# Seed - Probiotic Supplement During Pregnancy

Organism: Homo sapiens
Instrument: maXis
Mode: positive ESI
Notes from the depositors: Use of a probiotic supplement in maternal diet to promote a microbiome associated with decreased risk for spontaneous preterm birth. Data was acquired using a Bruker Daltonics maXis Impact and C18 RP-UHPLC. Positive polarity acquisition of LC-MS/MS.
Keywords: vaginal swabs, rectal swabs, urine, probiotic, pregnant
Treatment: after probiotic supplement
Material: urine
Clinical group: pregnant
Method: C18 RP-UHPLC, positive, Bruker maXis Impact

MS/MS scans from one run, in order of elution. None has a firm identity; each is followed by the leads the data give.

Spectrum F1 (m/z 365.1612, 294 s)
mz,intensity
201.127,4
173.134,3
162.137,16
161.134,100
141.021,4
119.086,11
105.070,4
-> Ion C19H25O7+, likely [M+H]+ of C19H24O7; structure open.
Possible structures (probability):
0.25 CC(C)Cc1ccc(C(C)C(=O)OCC(O)C2OC(=O)C(O)=C2O)cc1 as [M+H]+
0.18 CC(C)Cc1ccc(C(C)C(=O)OC2OC(C(=O)O)C(O)C(O)C2O)cc1 as [M+H-H2O]+
0.07 CC(C)Cc1ccc(C(C)C(=O)OC2C(=O)C(=O)OC2C(O)CO)cc1 as [M+H]+
0.50 other
Assigned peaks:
119.086 = C9H11+
161.134 = C12H17+

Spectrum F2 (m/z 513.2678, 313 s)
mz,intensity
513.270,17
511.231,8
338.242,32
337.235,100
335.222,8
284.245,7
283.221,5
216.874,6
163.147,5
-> Ion formula probably C24H42NaO10+.
Assigned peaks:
337.235 = C18H34NaO4+
513.270 = precursor

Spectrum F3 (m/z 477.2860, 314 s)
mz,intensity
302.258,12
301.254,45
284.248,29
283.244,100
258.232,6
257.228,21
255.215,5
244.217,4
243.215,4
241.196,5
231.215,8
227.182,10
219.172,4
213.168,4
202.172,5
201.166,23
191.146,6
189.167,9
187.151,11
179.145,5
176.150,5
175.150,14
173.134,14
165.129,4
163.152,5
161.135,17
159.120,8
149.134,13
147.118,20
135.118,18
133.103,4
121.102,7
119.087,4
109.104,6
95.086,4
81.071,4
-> Ion formula probably C27H41O7+. Likely class: Steroids and steroid derivatives.
Assigned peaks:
81.071 = C6H9+
95.086 = C7H11+
109.104 = C8H13+
119.087 = C9H11+
121.102 = C9H13+
133.103 = C10H13+
135.118 = C10H15+
147.118 = C11H15+
149.134 = C11H17+
161.135 = C12H17+
173.134 = C13H17+
175.150 = C13H19+
179.145 = C12H19O+
187.151 = C14H19+
189.167 = C14H21+
191.146 = C13H19O+
201.166 = C15H21+
227.182 = C17H23+
231.215 = C17H27+
241.196 = C18H25+
243.215 = C18H27+
255.215 = C19H27+
257.228 = C19H29+
283.244 = C21H31+
301.254 = C21H33O+

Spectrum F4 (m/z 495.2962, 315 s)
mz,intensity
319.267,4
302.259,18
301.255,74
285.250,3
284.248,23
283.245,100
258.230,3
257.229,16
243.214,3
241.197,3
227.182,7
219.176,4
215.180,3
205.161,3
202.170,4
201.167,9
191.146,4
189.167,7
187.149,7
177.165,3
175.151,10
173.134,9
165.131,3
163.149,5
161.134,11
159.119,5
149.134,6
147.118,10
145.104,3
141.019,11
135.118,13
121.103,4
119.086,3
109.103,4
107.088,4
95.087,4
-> Ion C27H43O8+, likely [M+H]+ of C27H42O8; structure open. Likely class: Steroids and steroid derivatives.
Possible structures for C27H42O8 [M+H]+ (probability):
0.19 CC(=O)C1CCC2C3CCC4CC(OC5OC(C(=O)O)C(O)C(O)C5O)CCC4(C)C3CCC12C (in silico)
0.81 other
Assigned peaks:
95.087 = C7H11+
135.118 = C10H15+
141.019 = C6H5O4+
147.118 = C11H15+
149.134 = C11H17+
159.119 = C12H15+
161.134 = C12H17+
163.149 = C12H19+
173.134 = C13H17+
175.151 = C13H19+
187.149 = C14H19+
189.167 = C14H21+
201.167 = C15H21+
219.176 = C15H23O+
227.182 = C17H23+
257.229 = C19H29+
283.245 = C21H31+
301.255 = C21H33O+
319.267 = C21H35O2+

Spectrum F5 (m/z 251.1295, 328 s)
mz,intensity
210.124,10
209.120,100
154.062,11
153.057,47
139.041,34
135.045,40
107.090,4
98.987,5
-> Ion C14H19O4+, likely [M+H]+ of C14H18O4; structure open.
Assigned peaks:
135.045 = C8H7O2+
139.041 = C7H7O3+
153.057 = C8H9O3+
209.120 = C12H17O3+

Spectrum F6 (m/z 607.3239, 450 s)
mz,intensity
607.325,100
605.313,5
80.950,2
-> Ion formula probably C34H48NaO8+. This scan alone may not settle the call.

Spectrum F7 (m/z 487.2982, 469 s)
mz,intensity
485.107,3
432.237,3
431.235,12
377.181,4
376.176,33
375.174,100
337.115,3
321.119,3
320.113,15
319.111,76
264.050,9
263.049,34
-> Tentatively CC(C)(C)c1cc2c(c(C(C)(C)C)c1)OP(=O)(O)Oc1c(cc(C(C)(C)C)cc1C(C)(C)C)C2 (C29H43O4P, [M+H]+). Likely class: Organic phosphoric acids and derivatives.
Possible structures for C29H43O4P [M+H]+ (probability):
0.52 CC(C)(C)c1cc2c(c(C(C)(C)C)c1)OP(=O)(O)Oc1c(cc(C(C)(C)C)cc1C(C)(C)C)C2
0.04 CC(C)(C)c1ccc2c(C(C)(C)C)c1Cc1c(C(C)(C)C)ccc(c1C(C)(C)C)OP(=O)(O)O2
0.04 COP1(=O)Oc2c(cc(C(C)(C)C)cc2C(C)(C)C)-c2cc(C(C)(C)C)cc(C(C)(C)C)c2O1
0.04 CC(C)(C)c1cc2c(c(C(C)(C)C)c1)Cc1c(cc(C(C)(C)C)cc1C(C)(C)C)OP(=O)(O)O2
0.36 other
Assigned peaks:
319.111 = C17H20O4P+
375.174 = C21H28O4P+
431.235 = C25H36O4P+

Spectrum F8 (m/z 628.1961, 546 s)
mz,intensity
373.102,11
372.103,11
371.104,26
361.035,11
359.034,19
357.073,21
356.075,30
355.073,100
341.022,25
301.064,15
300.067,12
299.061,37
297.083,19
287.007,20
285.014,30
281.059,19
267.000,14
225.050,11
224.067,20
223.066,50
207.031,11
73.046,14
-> Likely siloxane background ion.
